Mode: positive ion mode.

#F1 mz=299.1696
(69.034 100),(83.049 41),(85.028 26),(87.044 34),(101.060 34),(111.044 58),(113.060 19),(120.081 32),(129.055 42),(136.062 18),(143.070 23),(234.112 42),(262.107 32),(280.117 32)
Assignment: Low-mass fragments fit 120.081 C8H10N+, 87.044 C4H7O2+, 85.028 C4H5O2+, 83.049 C5H7O+, 69.034 C4H5O+. It comes off at 0.4 min.

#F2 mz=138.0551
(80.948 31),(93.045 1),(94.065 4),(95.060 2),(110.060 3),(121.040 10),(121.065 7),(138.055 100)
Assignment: Tentative composition C7H8NO2+. It comes off at 0.3 min.

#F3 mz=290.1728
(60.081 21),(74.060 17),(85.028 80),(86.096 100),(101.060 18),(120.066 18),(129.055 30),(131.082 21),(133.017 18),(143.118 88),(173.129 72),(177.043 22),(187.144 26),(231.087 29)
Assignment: Low-mass fragments fit 173.129 C8H17N2O2+, 143.118 C7H15N2O+, 131.082 C5H11N2O2+, 129.055 C6H9O3+, 120.066 C4H10NO3+, 101.060 C5H9O2+, 86.096 C5H12N+, 85.028 C4H5O2+, 74.060 C3H8NO+, 60.081 C3H10N+. It comes off at 0.6 min.

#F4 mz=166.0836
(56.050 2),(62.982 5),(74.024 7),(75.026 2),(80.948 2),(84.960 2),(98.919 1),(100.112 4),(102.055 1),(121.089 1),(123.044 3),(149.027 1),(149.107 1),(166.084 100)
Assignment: The ion is C7H13NNaO2+. This ion alone may not settle the call. It comes off at 0.3 min.

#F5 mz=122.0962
(79.018 1),(80.948 1),(81.045 1),(91.054 5) C7H7+ (CH5N lost),(92.057 1),(93.070 8) C7H9+ (CH3N lost),(94.073 1),(95.049 4),(95.060 1),(103.054 6),(104.057 1),(105.037 1),(107.073 6) C7H9N+•,(122.096 100) C8H12N+ (precursor)
Assignment: Likely formula C8H11N ([M+H]+, ion C8H12N+). Estimated probability 0.76. It comes off at 0.3 min.
Possible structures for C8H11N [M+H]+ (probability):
  N,N-Dimethylaniline, CN(C)c1ccccc1, p=19%
  4-propan-2-ylpyridine, CC(C)c1ccncc1, p=5%
  2-propan-2-ylpyridine, CC(C)c1ccccn1, p=3%
  not listed, p=73%

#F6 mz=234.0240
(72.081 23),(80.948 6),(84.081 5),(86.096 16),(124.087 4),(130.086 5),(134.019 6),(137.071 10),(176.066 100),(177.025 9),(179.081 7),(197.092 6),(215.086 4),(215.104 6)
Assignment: Unknown. It comes off at 0.3 min.

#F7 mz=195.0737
(62.982 13),(72.081 12) C4H10N+,(76.076 32) C3H10NO+,(86.060 15) C4H8NO+,(89.060 40) C4H9O2+,(92.047 19) C4H7NNa+,(96.044 30) C5H6NO+ (C2H6NNaO2 lost),(101.060 20) C5H9O2+ (C2H3N2NaO lost),(110.060 16) C6H8NO+ (CH4NNaO2 lost),(128.992 12),(136.037 100) C5H7NNaO2+ (C2H5NO lost),(158.081 39) C7H12NO3+ (NNa lost),(176.092 41),(195.074 70) C7H12N2NaO3+ (precursor)
Assignment: Tentative composition C7H12N2NaO3+. Estimated probability 0.68. It comes off at 0.3 min.
Possible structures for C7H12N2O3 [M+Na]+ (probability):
  Glycyl-L-proline, NCC(=O)N1CCCC1C(=O)O, p=10%
  not listed, p=90%

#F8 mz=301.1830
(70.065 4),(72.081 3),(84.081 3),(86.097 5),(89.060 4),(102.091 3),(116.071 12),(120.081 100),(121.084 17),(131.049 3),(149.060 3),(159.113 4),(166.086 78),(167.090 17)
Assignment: Low-mass fragments fit 116.071 C5H10NO2+, 86.097 C5H12N+. It comes off at 0.6 min.

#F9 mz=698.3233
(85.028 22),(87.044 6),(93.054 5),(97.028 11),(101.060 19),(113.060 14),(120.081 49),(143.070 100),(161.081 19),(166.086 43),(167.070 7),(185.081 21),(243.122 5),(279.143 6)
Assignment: Ranked ion formulas (unconfirmed): C30H52NO17+ 0.86. If right, neutral C30H48O17, [M+NH4]+. If C30H52NO17+: peaks explained: 279.143 C12H23O7+, 243.122 C12H19O5+, 185.081 C9H13O4+, 167.070 C9H11O3+, 166.086 C9H12NO2+, 161.081 C7H13O4+, 143.070 C7H11O3+, 113.060 C6H9O2+, 101.060 C5H9O2+, 97.028 C5H5O2+, 93.054 C3H9O3+, 87.044 C4H7O2+, 85.028 C4H5O2+. It comes off at 0.5 min.

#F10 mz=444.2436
(86.096 93) C5H12N+,(87.044 10) C4H7O2+,(97.028 21) C5H5O2+,(113.060 15) C6H9O2+,(115.039 7) C5H7O3+,(132.102 100) C6H14NO2+,(143.070 5) C7H11O3+,(151.096 7) C6H15O4+,(155.070 25) C8H11O3+,(173.081 39) C8H13O4+,(183.065 5) C9H11O4+,(201.076 8) C9H13O5+,(277.128 6) C12H21O7+,(295.138 8)
Assignment: Likely formula C19H33N5O7 ([M+H]+, ion C19H34N5O7+). A better scan would help confirm this. Estimated probability 0.73. It comes off at 0.4 min.

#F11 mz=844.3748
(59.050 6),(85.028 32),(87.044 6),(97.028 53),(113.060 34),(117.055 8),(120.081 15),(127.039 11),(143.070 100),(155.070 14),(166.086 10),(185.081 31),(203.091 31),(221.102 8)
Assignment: Low-mass fragments fit 155.070 C8H11O3+, 143.070 C7H11O3+, 127.039 C6H7O3+, 120.081 C8H10N+, 117.055 C5H9O3+, 113.060 C6H9O2+, 97.028 C5H5O2+, 87.044 C4H7O2+, 85.028 C4H5O2+, 59.050 C3H7O+. It comes off at 0.5 min.

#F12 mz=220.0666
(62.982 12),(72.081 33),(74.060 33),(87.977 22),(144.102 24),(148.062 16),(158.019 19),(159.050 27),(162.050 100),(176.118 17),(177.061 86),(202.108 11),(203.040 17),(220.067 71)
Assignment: Mass differences fit NH3 to 203.040, HNCO to 177.061. It comes off at 0.3 min.

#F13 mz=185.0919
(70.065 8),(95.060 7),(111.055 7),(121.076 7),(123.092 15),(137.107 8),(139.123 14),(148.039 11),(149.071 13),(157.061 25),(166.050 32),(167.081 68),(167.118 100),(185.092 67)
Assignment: Likely formula C8H12N2O3 ([M+H]+, ion C8H13N2O3+). It comes off at 0.4 min.

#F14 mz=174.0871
(57.045 8) C2H5N2+,(70.065 21) C4H8N+,(71.061 15) C3H7N2+,(72.081 7) C4H10N+,(86.060 12) C4H8NO+ (C2H4N2O2 lost),(86.096 8) C5H12N+ (CN2O3 lost),(87.044 23) C4H7O2+ (C2H5N3O lost),(104.070 12) C4H10NO2+ (C2H2N2O lost),(114.055 100) C5H8NO2+ (CH4N2O lost),(116.070 10) C5H10NO2+ (CH2N2O lost),(128.070 5),(128.107 6),(156.065 10),(174.087 8) C6H12N3O3+ (precursor)
Assignment: Likely formula C6H11N3O3 ([M+H]+, ion C6H12N3O3+). Estimated probability 0.80. It comes off at 0.4 min.
Possible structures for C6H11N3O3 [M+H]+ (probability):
  2-oxoarginine, N=C(N)NCCCC(=O)C(=O)O, p=41%
  5-(hydrazinylmethylideneamino)-2-oxopentanoic acid, NN=CNCCCC(=O)C(=O)O, p=5%
  not listed, p=54%

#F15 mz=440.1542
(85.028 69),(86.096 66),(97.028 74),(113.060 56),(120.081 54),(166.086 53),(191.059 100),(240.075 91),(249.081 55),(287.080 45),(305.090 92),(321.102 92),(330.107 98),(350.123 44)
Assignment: Low-mass fragments fit 120.081 C8H10N+, 97.028 C5H5O2+, 86.096 C5H12N+, 85.028 C4H5O2+. It comes off at 0.5 min.

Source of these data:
Sample origin: Homo sapiens
Acquired on: Q Exactive
Study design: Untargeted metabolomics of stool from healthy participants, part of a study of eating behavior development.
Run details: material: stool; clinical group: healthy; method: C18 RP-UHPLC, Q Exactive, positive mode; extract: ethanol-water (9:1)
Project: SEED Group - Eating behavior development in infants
Tags: Metabolomics
